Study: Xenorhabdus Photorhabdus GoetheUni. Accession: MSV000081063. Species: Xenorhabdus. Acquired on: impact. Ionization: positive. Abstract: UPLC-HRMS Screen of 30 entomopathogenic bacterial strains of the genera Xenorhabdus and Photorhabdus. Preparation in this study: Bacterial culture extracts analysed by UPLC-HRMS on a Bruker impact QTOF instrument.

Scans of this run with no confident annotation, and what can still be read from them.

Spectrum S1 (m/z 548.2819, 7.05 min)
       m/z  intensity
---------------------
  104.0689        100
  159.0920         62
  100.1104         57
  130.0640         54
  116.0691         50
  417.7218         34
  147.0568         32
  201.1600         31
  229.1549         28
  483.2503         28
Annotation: By mass alone: 130.0640 C9H8N+, 116.0691 C5H10NO2+, 104.0689 C4H10NO2+, 100.1104 C6H14N+. No formula scored well. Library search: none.

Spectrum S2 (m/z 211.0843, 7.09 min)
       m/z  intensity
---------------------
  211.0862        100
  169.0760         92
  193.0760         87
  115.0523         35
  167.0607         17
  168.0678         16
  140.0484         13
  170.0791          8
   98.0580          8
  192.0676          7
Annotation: Composition C13H11N2O+; not identified further. A better scan would help confirm this.

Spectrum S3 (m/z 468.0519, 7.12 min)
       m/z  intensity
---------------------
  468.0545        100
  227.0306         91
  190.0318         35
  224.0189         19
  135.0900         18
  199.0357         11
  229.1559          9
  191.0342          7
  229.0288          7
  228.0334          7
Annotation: By mass alone: 135.0900 C8H11N2+. No formula scored well. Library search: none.

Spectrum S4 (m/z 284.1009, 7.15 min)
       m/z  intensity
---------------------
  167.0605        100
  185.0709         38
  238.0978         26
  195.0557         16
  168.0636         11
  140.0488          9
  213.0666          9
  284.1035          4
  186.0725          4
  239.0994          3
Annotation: Tentative composition C15H14N3O3+. A better scan would help confirm this.

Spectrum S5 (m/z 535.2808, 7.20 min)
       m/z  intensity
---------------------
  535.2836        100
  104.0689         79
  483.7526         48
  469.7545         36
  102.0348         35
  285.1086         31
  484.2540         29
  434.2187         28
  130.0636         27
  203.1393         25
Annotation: By mass alone: 130.0636 C9H8N+, 104.0689 C4H10NO2+. No formula scored well. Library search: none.

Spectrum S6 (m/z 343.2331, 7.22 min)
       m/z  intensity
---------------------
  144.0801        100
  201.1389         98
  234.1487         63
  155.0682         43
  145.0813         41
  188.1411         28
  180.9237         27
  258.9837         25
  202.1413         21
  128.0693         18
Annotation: No formula scored well. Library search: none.

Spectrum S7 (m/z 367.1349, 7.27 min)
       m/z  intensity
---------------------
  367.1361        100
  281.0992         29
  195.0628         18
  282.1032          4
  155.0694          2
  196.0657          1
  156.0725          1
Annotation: By mass alone: 155.0694 C8H11O3+. No formula scored well. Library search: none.

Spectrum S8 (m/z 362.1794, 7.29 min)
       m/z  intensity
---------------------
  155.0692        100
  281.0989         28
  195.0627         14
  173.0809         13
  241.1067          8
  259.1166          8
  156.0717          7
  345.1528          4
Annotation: [M+NH4]+ of C16H24O8; best candidate, uncertain: CC1CC(=O)OC(C)CC(=O)OC(C)CC(=O)OC(C)CC(=O)O1. This ion alone may not settle the call.
Peak assignments: 281.0989: C14H17O6+ (loss of C2H11NO2); 259.1166: C12H19O6+; 195.0627: C10H11O4+; 173.0809: C11H11NO+•; 155.0692: C8H11O3+
